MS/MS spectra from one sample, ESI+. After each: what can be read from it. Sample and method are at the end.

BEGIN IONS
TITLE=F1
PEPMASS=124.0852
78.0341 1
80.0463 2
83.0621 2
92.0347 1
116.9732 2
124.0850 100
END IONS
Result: Reads as inorganic or metal-containing ion. A better scan would help confirm this. Eluted at 753 s.

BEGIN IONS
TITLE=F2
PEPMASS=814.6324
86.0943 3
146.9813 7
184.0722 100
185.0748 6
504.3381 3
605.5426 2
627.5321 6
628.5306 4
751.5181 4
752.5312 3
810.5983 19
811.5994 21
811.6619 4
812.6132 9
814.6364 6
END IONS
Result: Ion C46H89NO8P+, likely [M+H]+ of C46H88NO8P; structure open. A better scan would help confirm this. Eluted at 732 s.
Peak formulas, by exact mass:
- 184.0722 C5H15NO4P+

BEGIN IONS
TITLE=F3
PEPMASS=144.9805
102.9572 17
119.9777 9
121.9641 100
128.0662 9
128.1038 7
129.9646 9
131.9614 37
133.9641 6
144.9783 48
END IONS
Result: Reads as inorganic or metal-containing ion. A better scan would help confirm this. Eluted at 745 s.

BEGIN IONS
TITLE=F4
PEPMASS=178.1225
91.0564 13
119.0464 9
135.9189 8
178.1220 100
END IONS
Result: Best ion formula, uncertain: C11H16NO+. A better scan would help confirm this. Eluted at 746 s.

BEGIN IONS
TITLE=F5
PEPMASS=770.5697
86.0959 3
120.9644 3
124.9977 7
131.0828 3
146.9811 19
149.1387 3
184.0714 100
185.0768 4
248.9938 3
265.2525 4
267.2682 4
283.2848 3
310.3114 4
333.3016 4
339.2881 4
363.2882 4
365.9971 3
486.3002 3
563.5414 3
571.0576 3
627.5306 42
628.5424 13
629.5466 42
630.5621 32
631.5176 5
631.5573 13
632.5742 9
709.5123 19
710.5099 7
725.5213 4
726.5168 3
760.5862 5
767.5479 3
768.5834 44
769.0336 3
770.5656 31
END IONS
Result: Best ion formula, uncertain: C43H81NO8P+. Eluted at 733 s.
Peak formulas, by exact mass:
- 124.9977 C2H6O4P+
- 184.0714 C5H15NO4P+
- 339.2881 C21H39O3+
- 363.2882 C23H39O3+
- 627.5306 C41H71O4+
- 629.5466 C41H73O4+
- 631.5176 C40H72O3P+
- 709.5123 C41H74O7P+ (C2H7NO lost)
- 710.5099 C40H73NO7P+ (C3H8O lost)
- 770.5656 precursor

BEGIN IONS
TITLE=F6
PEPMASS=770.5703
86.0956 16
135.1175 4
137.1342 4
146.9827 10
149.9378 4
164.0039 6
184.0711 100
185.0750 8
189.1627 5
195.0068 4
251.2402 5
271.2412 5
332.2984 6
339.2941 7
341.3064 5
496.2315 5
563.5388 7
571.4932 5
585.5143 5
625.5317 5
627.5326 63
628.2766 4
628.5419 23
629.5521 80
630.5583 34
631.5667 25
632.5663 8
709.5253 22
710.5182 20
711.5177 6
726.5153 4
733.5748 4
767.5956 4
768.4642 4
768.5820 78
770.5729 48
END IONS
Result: Best ion formula, uncertain: C43H81NO8P+. Eluted at 735 s.
Peak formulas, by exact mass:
- 86.0956 C5H12N+
- 146.9827 C4H4O4P+
- 184.0711 C5H15NO4P+
- 189.1627 C14H21+
- 271.2412 C20H31+
- 627.5326 C41H71O4+
- 631.5667 C41H75O4+
- 770.5729 precursor

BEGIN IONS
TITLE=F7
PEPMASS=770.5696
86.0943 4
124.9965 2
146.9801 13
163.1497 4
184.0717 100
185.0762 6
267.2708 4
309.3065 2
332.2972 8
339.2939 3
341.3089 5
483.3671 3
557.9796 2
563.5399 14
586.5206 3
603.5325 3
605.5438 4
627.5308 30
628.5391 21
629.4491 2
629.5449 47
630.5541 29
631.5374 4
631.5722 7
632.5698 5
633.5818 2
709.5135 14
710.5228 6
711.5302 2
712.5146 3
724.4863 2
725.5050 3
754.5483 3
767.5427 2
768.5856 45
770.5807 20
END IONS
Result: Best ion formula, uncertain: C43H81NO8P+. Class: Glycerophospholipids. A better scan would help confirm this. Eluted at 736 s.
Peak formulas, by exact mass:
- 184.0717 C5H15NO4P+
- 627.5308 C41H71O4+
- 628.5391 C37H75NO4P+
- 629.5449 C41H73O4+
- 630.5541 C37H77NO4P+
- 709.5135 C41H74O7P+ (C2H7NO lost)

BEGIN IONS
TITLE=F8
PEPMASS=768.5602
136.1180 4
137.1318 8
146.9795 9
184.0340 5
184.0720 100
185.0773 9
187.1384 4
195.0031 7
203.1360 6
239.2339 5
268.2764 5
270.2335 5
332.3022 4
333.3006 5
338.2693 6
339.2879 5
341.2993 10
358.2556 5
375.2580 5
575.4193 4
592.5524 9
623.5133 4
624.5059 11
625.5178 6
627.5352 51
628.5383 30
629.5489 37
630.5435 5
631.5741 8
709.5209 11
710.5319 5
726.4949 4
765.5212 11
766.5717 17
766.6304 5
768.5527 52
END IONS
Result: Losses from the precursor: C2H8NO4P to 627.5352. Eluted at 761 s.

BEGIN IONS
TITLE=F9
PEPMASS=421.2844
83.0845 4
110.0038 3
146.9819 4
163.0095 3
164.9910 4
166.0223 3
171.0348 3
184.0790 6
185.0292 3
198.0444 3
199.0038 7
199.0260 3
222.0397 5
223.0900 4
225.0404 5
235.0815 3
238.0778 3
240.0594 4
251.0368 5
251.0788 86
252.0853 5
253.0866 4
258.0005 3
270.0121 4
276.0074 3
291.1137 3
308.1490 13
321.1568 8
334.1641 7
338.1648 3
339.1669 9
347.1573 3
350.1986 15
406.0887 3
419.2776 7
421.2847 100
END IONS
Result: Ion C27H37N2O2+, likely [M+H]+ of C27H36N2O2; structure open. Eluted at 751 s.
Peak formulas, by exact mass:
- 83.0845 C6H11+
- 251.0788 C15H11N2O2+
- 321.1568 C20H21N2O2+
- 421.2847 precursor
Chance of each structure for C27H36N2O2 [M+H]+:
- 0.15 1-(2-ethylhexylamino)-4-(pentylamino)anthracene-9,10-dione, CCCCCNc1ccc(NCC(CC)CCCC)c2c1C(=O)c1ccccc1C2=O
- 0.13 CCCCC(CC)CNc1ccc(NCCC(C)C)c2c1C(=O)c1ccccc1C2=O
- 0.72 none of these

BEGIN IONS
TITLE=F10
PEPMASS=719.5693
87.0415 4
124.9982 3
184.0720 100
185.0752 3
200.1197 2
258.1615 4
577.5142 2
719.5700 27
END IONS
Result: Ion C39H80N2O7P+, likely [M+H]+ of C39H79N2O7P; structure open. Eluted at 749 s.
Peak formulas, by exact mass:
- 184.0720 C5H15NO4P+
- 719.5700 precursor

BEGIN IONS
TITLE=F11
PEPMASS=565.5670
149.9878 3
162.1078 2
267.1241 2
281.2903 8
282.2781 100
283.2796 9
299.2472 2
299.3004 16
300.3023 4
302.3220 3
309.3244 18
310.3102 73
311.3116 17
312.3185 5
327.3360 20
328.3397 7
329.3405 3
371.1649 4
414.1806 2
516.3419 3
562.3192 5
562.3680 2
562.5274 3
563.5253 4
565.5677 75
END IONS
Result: Tentatively N-[2-(hexadecanoylamino)ethyl]octadecanamide, CCCCCCCCCCCCCCCCCC(=O)NCCNC(=O)CCCCCCCCCCCCCCC or a related isomer (C36H72N2O2, [M+H]+). Eluted at 756 s.
Peak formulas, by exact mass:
- 282.2781 C18H36NO+
- 309.3244 C20H41N2+
- 310.3102 C20H40NO+
- 327.3360 C20H43N2O+
- 565.5677 precursor
Chance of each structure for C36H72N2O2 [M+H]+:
- 0.42 N-[2-(hexadecanoylamino)ethyl]octadecanamide, CCCCCCCCCCCCCCCCCC(=O)NCCNC(=O)CCCCCCCCCCCCCCC
- 0.58 none of these

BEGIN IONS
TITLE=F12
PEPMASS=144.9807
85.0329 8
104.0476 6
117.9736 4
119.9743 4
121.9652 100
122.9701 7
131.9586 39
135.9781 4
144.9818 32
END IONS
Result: Reads as inorganic or metal-containing ion. Eluted at 744 s.

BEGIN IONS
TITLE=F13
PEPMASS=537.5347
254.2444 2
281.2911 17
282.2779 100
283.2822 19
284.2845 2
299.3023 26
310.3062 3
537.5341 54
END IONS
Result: Tentatively N-[2-(hexadecanoylamino)ethyl]hexadecanamide, CCCCCCCCCCCCCCCC(=O)NCCNC(=O)CCCCCCCCCCCCCCC or a related isomer (C34H68N2O2, [M+H]+). Eluted at 751 s.
Peak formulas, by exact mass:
- 281.2911 C18H37N2+
- 282.2779 C18H36NO+
- 299.3023 C18H39N2O+
- 537.5341 precursor
Chance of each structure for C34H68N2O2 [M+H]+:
- 0.68 N-[2-(hexadecanoylamino)ethyl]hexadecanamide, CCCCCCCCCCCCCCCC(=O)NCCNC(=O)CCCCCCCCCCCCCCC
- 0.32 none of these

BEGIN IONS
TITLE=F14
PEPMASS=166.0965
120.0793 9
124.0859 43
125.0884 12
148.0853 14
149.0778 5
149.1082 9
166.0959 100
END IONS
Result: Ion C8H12N3O+, likely [M+H]+ of C8H11N3O; structure open. Eluted at 736 s.
Peak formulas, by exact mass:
- 124.0859 C6H10N3+ (C2H2O lost)
- 148.0853 C8H10N3+ (H2O lost)
- 166.0959 precursor
Chance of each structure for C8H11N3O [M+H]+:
- 0.05 N-(2,4-diaminophenyl)acetamide, CC(=O)Nc1ccc(N)cc1N
- 0.03 CC(=O)Nc1nc(N)ccc1C (in silico)
- 0.03 CC(=O)Nc1ccc(C)c(N)n1 (in silico)
- 0.03 CC(=O)Nc1cc(C)cc(N)n1 (in silico)
- 0.86 none of these

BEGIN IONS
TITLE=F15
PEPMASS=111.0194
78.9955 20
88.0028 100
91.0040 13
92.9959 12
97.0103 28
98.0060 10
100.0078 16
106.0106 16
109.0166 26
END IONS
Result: Best ion formula, uncertain: C2H8O3P+. A better scan would help confirm this. Much of the strong signal is not assigned to this ion. Eluted at 727 s.

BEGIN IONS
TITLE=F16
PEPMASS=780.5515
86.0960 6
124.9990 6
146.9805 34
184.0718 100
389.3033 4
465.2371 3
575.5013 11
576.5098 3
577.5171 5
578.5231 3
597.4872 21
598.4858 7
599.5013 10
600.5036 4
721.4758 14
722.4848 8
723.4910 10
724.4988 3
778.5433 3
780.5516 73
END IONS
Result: Best ion formula, uncertain: C42H80NNaO8P+. Eluted at 741 s.
Peak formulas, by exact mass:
- 86.0960 C5H12N+
- 146.9805 C2H5NaO4P+
- 597.4872 C39H65O4+
- 598.4858 C33H70NNaO4P+
- 721.4758 C39H71NaO8P+ (C3H9N lost)
- 723.4910 C39H73NaO8P+ (C3H7N lost)
- 780.5516 precursor

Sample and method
Sample origin: Mus musculus
Mass spectrometer: Bruker impact HD (Q-TOF)
Time: embryonic day 15.5
Project: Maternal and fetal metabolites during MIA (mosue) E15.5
